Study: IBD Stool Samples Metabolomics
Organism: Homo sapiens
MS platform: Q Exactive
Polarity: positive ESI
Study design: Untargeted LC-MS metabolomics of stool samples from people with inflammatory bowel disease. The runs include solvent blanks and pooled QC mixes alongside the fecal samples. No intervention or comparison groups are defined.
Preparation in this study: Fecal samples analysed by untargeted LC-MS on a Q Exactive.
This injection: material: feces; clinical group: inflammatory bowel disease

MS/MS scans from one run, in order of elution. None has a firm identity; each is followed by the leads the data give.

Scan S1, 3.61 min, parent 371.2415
- mz[371.2409] = 100 C18H36NaO6+ (precursor)
- mz[90.9768] = 9
- mz[107.0858] = 7 C8H11+
- mz[95.0856] = 7 C7H11+
- mz[161.1327] = 6 C12H17+
- mz[319.1907] = 6
- mz[111.0444] = 6 C6H7O2+
- mz[91.8889] = 6
- mz[301.1803] = 6
- mz[81.0700] = 5 C6H9+
Call: C18H36NaO6+; most likely C18H36O6 as [M+Na]+. No structure assigned. This ion alone may not settle the call.

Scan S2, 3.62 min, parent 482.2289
- mz[359.1600] = 100 C19H23N2O5+
- mz[358.1525] = 52 C19H22N2O5+•
- mz[330.1581] = 25 C18H22N2O4+•
- mz[331.1649] = 18 C18H23N2O4+
- mz[360.1628] = 13
- mz[299.1391] = 12 C17H19N2O3+
- mz[482.2279] = 10 C26H32N3O6+ (precursor)
- mz[135.0683] = 9
- mz[271.1448] = 8 C16H19N2O2+
- mz[107.0856] = 8 C8H11+
Call: C26H32N3O6+; most likely C26H31N3O6 as [M+H]+. No structure assigned.

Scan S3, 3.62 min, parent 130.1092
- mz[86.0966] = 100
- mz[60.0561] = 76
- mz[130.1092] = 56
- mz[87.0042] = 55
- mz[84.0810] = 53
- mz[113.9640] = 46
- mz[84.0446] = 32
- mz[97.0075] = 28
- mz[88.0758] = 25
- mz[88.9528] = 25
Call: Tentative composition C4H12N5+. A better scan would help confirm this. Some main peaks are unassigned, so the spectrum may be mixed.

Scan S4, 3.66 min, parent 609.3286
- mz[180.1023] = 100 C10H14NO2+
- mz[303.1706] = 41 C17H23N2O3+
- mz[181.1056] = 11
- mz[124.0761] = 10 C7H10NO+
- mz[304.1740] = 8
- mz[164.0707] = 3
- mz[317.1497] = 2
Call: Tentative composition C33H45N4O7+. Likely class: Tetrapyrroles and derivatives.

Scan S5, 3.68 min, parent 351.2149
- mz[351.2145] = 100 C18H32NaO5+ (precursor)
- mz[81.0701] = 18 C6H9+
- mz[180.1021] = 14
- mz[182.1181] = 10
- mz[157.1014] = 6 C12H13+
- mz[95.0856] = 6 C7H11+
- mz[307.2021] = 6
- mz[90.9768] = 4
- mz[197.1329] = 4 C15H17+
- mz[109.1015] = 4 C8H13+
Call: Tentatively the lipid FA 18:2;O3 (C18H32O5, [M+Na]+). This ion alone may not settle the call.

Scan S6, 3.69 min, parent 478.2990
- mz[380.3315] = 100 C27H42N+ (H2O4S lost)
- mz[478.2988] = 46 C27H44NO4S+ (precursor)
- mz[398.3421] = 34 C27H44NO+ (SO3 lost)
- mz[381.3349] = 29
- mz[104.1071] = 16 C5H14NO+
- mz[399.3456] = 12
- mz[184.0739] = 6
- mz[382.3450] = 4
- mz[190.0872] = 3
- mz[188.0685] = 2
Call: Tentative composition C27H44NO4S+. Likely class: Steroids and steroid derivatives.

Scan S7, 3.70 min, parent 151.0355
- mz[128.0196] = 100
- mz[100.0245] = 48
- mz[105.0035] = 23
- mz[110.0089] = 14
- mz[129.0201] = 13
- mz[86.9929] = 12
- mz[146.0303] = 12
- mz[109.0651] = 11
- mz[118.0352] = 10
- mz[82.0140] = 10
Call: Probably not a sample metabolite as such: magnesium adduct ion, MgC5H7N2O2+.

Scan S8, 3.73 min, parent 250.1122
- mz[182.0501] = 100 C6H8N5S+ (C5H8 lost)
- mz[250.1124] = 56 C11H16N5S+ (precursor)
- mz[194.0502] = 18 C7H8N5S+ (C4H8 lost)
- mz[69.0703] = 15 C5H9+
- mz[183.0538] = 7
- mz[91.8892] = 4
- mz[134.0465] = 4
- mz[184.0458] = 3
- mz[165.0230] = 2
- mz[145.1014] = 2
Call: [M+H]+ of C11H15N5S; best candidate, uncertain: N-(3-methylbut-2-enyl)-2-methylsulfanyl-7H-purin-6-amine, CSc1nc(NCC=C(C)C)c2[nH]cnc2n1.
Structure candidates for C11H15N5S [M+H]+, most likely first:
N-(3-methylbut-2-enyl)-2-methylsulfanyl-7H-purin-6-amine, CSc1nc(NCC=C(C)C)c2[nH]cnc2n1, p=0.61
not listed, p=0.39

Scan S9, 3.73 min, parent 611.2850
- mz[180.1023] = 100 C10H14NO2+
- mz[181.1057] = 16
- mz[303.1706] = 13 C17H23N2O3+
- mz[304.1746] = 7
- mz[124.0761] = 4 C7H10NO+
- mz[311.1369] = 2
- mz[305.1866] = 2
- mz[279.1470] = 2
- mz[370.1902] = 2
- mz[428.1949] = 2
Call: C33H40N4NaO6+; most likely C33H40N4O6 as [M+Na]+. No structure assigned. Likely class: Tetrapyrroles and derivatives.
Structure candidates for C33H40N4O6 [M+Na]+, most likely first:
C=CC1=C(C)C(Cc2[nH]c(Cc3[nH]c(CC4NC(=O)C(C)=C4C=C)c(C)c3CCC(=O)O)c(CCC(=O)O)c2C)NC1=O, p=0.23
not listed, p=0.77

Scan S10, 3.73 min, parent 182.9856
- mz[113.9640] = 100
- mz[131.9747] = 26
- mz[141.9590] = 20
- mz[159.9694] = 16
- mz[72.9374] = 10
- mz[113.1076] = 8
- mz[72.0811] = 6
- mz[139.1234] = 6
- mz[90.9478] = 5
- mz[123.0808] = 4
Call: Reads as inorganic or metal-containing ion.

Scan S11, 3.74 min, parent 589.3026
- mz[464.2184] = 100 C26H30N3O5+
- mz[465.2244] = 76
- mz[348.2074] = 58 C22H26N3O+
- mz[346.1916] = 49 C22H24N3O+
- mz[466.2326] = 48
- mz[299.1392] = 45 C17H19N2O3+
- mz[406.2126] = 32 C24H28N3O3+
- mz[343.1657] = 30 C19H23N2O4+
- mz[333.1838] = 29 C21H23N3O+•
- mz[589.3020] = 21 C33H41N4O6+ (precursor)
Call: C33H41N4O6+; most likely C33H40N4O6 as [M+H]+. No structure assigned.
Structure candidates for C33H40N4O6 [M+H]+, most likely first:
CC=C1C(=CC2=NC(=Cc3[nH]c(CC4NC(=O)C(CC)=C4C)c(C)c3CCC(=O)O)C(CCC(=O)O)=C2C)NC(=O)C1C (in silico), p=0.13
not listed, p=0.87

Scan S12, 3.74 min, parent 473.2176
- mz[95.0493] = 100 C6H7O+
- mz[81.0337] = 46 C5H5O+
- mz[185.0968] = 33 C13H13O+
- mz[281.1170] = 28 C18H17O3+
- mz[199.1124] = 26 C14H15O+
- mz[95.0856] = 25 C7H11+
- mz[107.0856] = 25 C8H11+
- mz[157.1013] = 23 C12H13+
- mz[177.0912] = 22 C11H13O2+
- mz[121.0651] = 22 C8H9O+
Call: C26H33O8+; most likely C26H32O8 as [M+H]+. No structure assigned.
Structure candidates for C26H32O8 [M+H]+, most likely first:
deoxylimonoic acid, CC1=C2CC(=O)OC(c3ccoc3)C2(C)CCC1C12COC(=O)CC1OC(C)(C)C2CC(=O)O, p=0.26
C=C1C2CCC3(C)C(c4ccoc4)OC(=O)CC13OC1CC(=O)OC(C)(C)C(C(=O)OC)C12C, p=0.06
CC1(C)OC2CC(=O)OCC23C1CC(=O)C1(C)C3CCC2(C)C(c3ccoc3)OC(=O)CC21O, p=0.04
C=C1C2CCC3(C)C(c4ccoc4)OC(=O)CC13OC1CC(=O)C(C)(C)C(C(O)C(=O)O)C12C, p=0.04
not listed, p=0.60

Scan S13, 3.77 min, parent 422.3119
- mz[277.2165] = 100 C18H29O2+
- mz[81.0701] = 78 C6H9+
- mz[173.1176] = 69 C9H17O3+
- mz[195.1386] = 60 C12H19O2+
- mz[189.1127] = 58 C9H17O4+
- mz[67.0546] = 50 C5H7+
- mz[125.0964] = 44 C8H13O+
- mz[99.0806] = 42 C6H11O+
- mz[123.1171] = 40 C9H15+
- mz[97.1014] = 39 C7H13+
Call: Probably MG 18:1;O3, C21H40O7, as [M+NH4]+.

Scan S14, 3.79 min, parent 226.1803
- mz[226.1804] = 100 C13H24NO2+ (precursor)
- mz[180.1750] = 73 C12H22N+ (CH2O2 lost)
- mz[100.1122] = 62 C6H14N+
- mz[90.9768] = 59
- mz[163.1484] = 38 C12H19+ (CH5NO2 lost)
- mz[81.0701] = 35 C6H9+
- mz[83.0858] = 33 C6H11+
- mz[95.0857] = 28 C7H11+
- mz[107.0857] = 25 C8H11+
- mz[209.1541] = 19 C13H21O2+ (NH3 lost)
Call: Tentative composition C13H24NO2+.

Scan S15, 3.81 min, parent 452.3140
- mz[452.3124] = 100 C24H42N3O5+ (precursor)
- mz[406.3069] = 50 C23H40N3O3+ (CH2O2 lost)
- mz[142.9389] = 19
- mz[407.3119] = 13
- mz[110.0715] = 10 C5H8N3+
- mz[95.0856] = 8 C7H11+
- mz[289.1546] = 7
- mz[95.0605] = 7 C5H7N2+
- mz[107.0857] = 6 C8H11+
- mz[93.0699] = 5 C7H9+
Call: C24H42N3O5+; most likely C24H41N3O5 as [M+H]+. No structure assigned. A better scan would help confirm this.
Structure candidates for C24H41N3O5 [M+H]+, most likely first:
O=C(O)CCCCCCCCCCCCCCCCC(=O)NC(Cc1cnc[nH]1)C(=O)O (in silico), p=0.11
not listed, p=0.89

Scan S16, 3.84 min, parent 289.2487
- mz[226.1803] = 100 C13H24NO2+ (C2H9NO lost)
- mz[166.0865] = 17
- mz[227.1837] = 16
- mz[90.9768] = 13
- mz[180.1752] = 11 C12H22N+
- mz[208.1702] = 6 C13H22NO+ (C2H11NO2 lost)
- mz[163.1483] = 5 C12H19+
- mz[244.1911] = 5 C13H26NO3+ (C2H7N lost)
- mz[173.1328] = 4
- mz[220.9348] = 4
Call: Tentative composition C15H33N2O3+.

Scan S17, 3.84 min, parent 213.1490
- mz[81.0701] = 100 C6H9+
- mz[95.0856] = 77 C7H11+
- mz[93.0701] = 55 C7H9+
- mz[67.0546] = 49 C5H7+
- mz[88.0758] = 38
- mz[149.1328] = 32 C11H17+ (CH2O2 + H2O lost)
- mz[83.0857] = 30 C6H11+
- mz[133.1015] = 28 C10H13+ (C2H8O3 lost)
- mz[161.1327] = 27
- mz[107.0858] = 26 C8H11+
Call: C12H21O3+; most likely C12H20O3 as [M+H]+. No structure assigned.

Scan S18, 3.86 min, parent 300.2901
- mz[300.2900] = 100 C18H38NO2+ (precursor)
- mz[89.0598] = 6
- mz[133.0864] = 3
- mz[188.1651] = 3 C10H22NO2+
- mz[95.0856] = 3 C7H11+
- mz[283.1744] = 2
- mz[131.0859] = 2
- mz[273.1605] = 2
- mz[123.0808] = 2 C8H11O+
- mz[81.0700] = 2 C6H9+
Call: C18H38NO2+; most likely C18H37NO2 as [M+H]+. No structure assigned.

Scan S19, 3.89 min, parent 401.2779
- mz[401.2779] = 100 C22H38N2NaO3+ (precursor)
- mz[383.2672] = 3 C22H36N2NaO2+ (H2O lost)
- mz[95.0856] = 2 C7H11+
- mz[129.0549] = 2 C6H9O3+
- mz[105.0698] = 2 C8H9+
- mz[145.1014] = 1 C11H13+
- mz[81.0702] = 1 C6H9+
- mz[91.8883] = 1
- mz[121.1014] = 1 C9H13+
- mz[285.1848] = 1 C19H25O2+
Call: Tentative composition C22H38N2NaO3+. A better scan would help confirm this.
Structure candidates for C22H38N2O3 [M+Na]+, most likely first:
CC(=O)NC1CCC2(C)CCC(C(C)C(=O)N3CCCCC3)C(O)C2C1C, p=0.08
CC(=O)NC1CCC2(C)CCC(C(C)C(=O)NC3CCCC3)C(O)C2C1C, p=0.05
CC(C)NC(=O)C(C)C1CCC2(C)CCC(NC(=O)C3CC3)C(C)C2C1O, p=0.04
not listed, p=0.83

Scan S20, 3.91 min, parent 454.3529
- mz[365.2844] = 100 C26H37O+ (H11NO4 lost)
- mz[383.2950] = 85 C26H39O2+ (H9NO3 lost)
- mz[251.1798] = 65
- mz[401.3054] = 50 C26H41O3+ (2 H2O + NH3 lost)
- mz[95.0857] = 43 C7H11+
- mz[283.2061] = 39
- mz[145.1014] = 33 C11H13+
- mz[239.1797] = 31 C18H23+
- mz[347.2746] = 28
- mz[257.1906] = 27
Call: C26H48NO5+; most likely C26H44O5 as [M+NH4]+. No structure assigned. Likely class: Steroids and steroid derivatives.

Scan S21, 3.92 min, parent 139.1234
- mz[139.1234] = 100 C8H15N2+ (precursor)
- mz[98.0965] = 9 C6H12N+ (C2H3N lost)
- mz[70.0655] = 7 C4H8N+ (C4H7N lost)
- mz[74.0967] = 6 C4H12N+ (C4H3N lost)
- mz[56.9653] = 5
- mz[97.0763] = 4 C5H9N2+ (C3H6 lost)
- mz[111.0919] = 4 C6H11N2+ (C2H4 lost)
- mz[113.9640] = 4
- mz[116.9722] = 3
- mz[96.0809] = 3 C6H10N+ (C2H5N lost)
Call: Tentative composition C8H15N2+. The call may need more than this one scan.

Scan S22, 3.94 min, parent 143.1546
- mz[114.1154] = 100
- mz[100.1122] = 77 C6H14N+ (C2H5N lost)
- mz[72.0811] = 33 C4H10N+ (C4H9N lost)
- mz[84.9599] = 33
- mz[121.9664] = 24
- mz[143.1547] = 18 C8H19N2+ (precursor)
- mz[120.0239] = 12
- mz[85.0762] = 8 C4H9N2+ (C4H10 lost)
- mz[98.0965] = 8 C6H12N+ (C2H7N lost)
- mz[115.1187] = 7
Call: C8H19N2+; most likely C8H18N2 as [M+H]+. No structure assigned.

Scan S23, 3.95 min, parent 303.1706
- mz[303.1706] = 100 C17H23N2O3+ (precursor)
- mz[243.1494] = 85 C15H19N2O+ (C2H4O2 lost)
- mz[244.1529] = 14
- mz[166.0866] = 14 C9H12NO2+
- mz[180.1023] = 5 C10H14NO2+
- mz[148.0760] = 5 C9H10NO+
- mz[285.1602] = 5 C17H21N2O2+ (H2O lost)
- mz[230.1417] = 5
- mz[124.0760] = 4 C7H10NO+
- mz[267.1493] = 3
Call: [M+H]+ of C17H22N2O3; a weak lead is CCC1=C(C)C(=O)NC1=Cc1[nH]c(C)c(CCC(=O)O)c1C or something close to it.
Structure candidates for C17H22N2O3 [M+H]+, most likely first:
CCC1=C(C)C(=O)NC1=Cc1[nH]c(C)c(CCC(=O)O)c1C, p=0.29
CCC1=C(CC)C(=Cc2[nH]cc(CCC(=O)O)c2C)NC1=O, p=0.05
CCC1=C(C)C(=O)NC1=Cc1cc(C)c(CCCC(=O)O)[nH]1, p=0.04
not listed, p=0.62

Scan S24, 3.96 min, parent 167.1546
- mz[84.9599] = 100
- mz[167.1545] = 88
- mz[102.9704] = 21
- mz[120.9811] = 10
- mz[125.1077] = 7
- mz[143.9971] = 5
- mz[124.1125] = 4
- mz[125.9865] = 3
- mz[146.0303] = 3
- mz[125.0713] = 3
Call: Tentative composition C10H19N2+. The call may need more than this one scan. Some main peaks are unassigned, so the spectrum may be mixed.

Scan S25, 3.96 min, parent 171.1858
- mz[100.1122] = 100 C6H14N+ (C4H9N lost)
- mz[142.1469] = 88
- mz[113.1075] = 23 C6H13N2+ (C4H10 lost)
- mz[171.1859] = 21 C10H23N2+ (precursor)
- mz[72.0811] = 10 C4H10N+ (C6H13N lost)
- mz[86.0966] = 7 C5H12N+ (C5H11N lost)
- mz[143.1500] = 7
- mz[101.1157] = 6
- mz[89.0711] = 6
- mz[128.1438] = 5 C8H18N+ (C2H5N lost)
Call: C10H23N2+; most likely C10H22N2 as [M+H]+. No structure assigned.
Structure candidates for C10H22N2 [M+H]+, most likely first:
N,N,N',N'-tetraethylethene-1,2-diamine, CCN(C=CN(CC)CC)CC, p=0.17
not listed, p=0.83

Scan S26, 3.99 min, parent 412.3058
- mz[341.2481] = 100 C23H33O2+ (H9NO3 lost)
- mz[359.2582] = 31 C23H35O3+ (2 H2O + NH3 lost)
- mz[342.2517] = 18
- mz[107.0857] = 14 C8H11+
- mz[81.0701] = 14 C6H9+
- mz[360.2616] = 13
- mz[93.0699] = 12 C7H9+
- mz[109.1015] = 12 C8H13+
- mz[95.0857] = 12 C7H11+
- mz[185.1327] = 12 C14H17+
Call: [M+NH4]+ of C23H38O5; probably Norcholic acid, CC(CC(=O)O)C1CCC2C3C(O)CC4CC(O)CCC4(C)C3CC(O)C12C or a near isomer. Likely class: Steroids and steroid derivatives.
Structure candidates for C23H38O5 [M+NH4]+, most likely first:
Norcholic acid, CC(CC(=O)O)C1CCC2C3C(O)CC4CC(O)CCC4(C)C3CC(O)C12C, p=0.50
CC(CCC(=O)O)C1CCC2C1C(O)CC1C2C(O)CC2CC(O)CCC21C, p=0.08
CC(CCC(=O)O)C1CCC2C3C(O)CC4CC(O)CCC4C3CC(O)C12C, p=0.05
Noravicholic acid, CC(CC(=O)O)C1C(O)CC2C3C(O)CC4CC(O)CCC4(C)C3CCC21C, p=0.04
CC(CCC(=O)O)C1C(O)CC2C1CCC1C2C(O)CC2CC(O)CCC21C, p=0.04
not listed, p=0.29

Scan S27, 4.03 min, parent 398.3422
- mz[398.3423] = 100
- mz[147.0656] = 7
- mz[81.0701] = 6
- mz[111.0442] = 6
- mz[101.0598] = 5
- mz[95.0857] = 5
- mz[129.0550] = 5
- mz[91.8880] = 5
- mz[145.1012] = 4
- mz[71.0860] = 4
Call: Tentative composition C27H44NO+. A better scan would help confirm this.

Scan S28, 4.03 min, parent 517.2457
- mz[95.0492] = 100 C6H7O+
- mz[185.0966] = 82 C13H13O+
- mz[142.9389] = 60
- mz[245.1175] = 60 C15H17O3+
- mz[199.1124] = 43 C14H15O+
- mz[81.0337] = 40 C5H5O+
- mz[223.1120] = 29 C16H15O+
- mz[237.1276] = 28 C17H17O+
- mz[173.0967] = 27 C12H13O+
- mz[177.0915] = 26 C11H13O2+
Call: C28H37O9+; most likely C28H36O9 as [M+H]+. No structure assigned.

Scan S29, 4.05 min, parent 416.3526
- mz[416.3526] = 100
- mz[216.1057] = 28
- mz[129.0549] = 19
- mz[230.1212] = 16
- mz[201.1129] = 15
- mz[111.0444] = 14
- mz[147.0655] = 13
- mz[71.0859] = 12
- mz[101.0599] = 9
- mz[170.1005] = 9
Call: Tentative composition C27H46NO2+.

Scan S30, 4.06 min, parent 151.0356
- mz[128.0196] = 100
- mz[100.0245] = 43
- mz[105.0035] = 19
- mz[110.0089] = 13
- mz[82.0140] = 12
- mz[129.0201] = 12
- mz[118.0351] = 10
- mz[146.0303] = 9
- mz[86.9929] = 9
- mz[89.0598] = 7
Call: Probably not a sample metabolite as such: magnesium adduct ion, MgC5H7N2O2+.
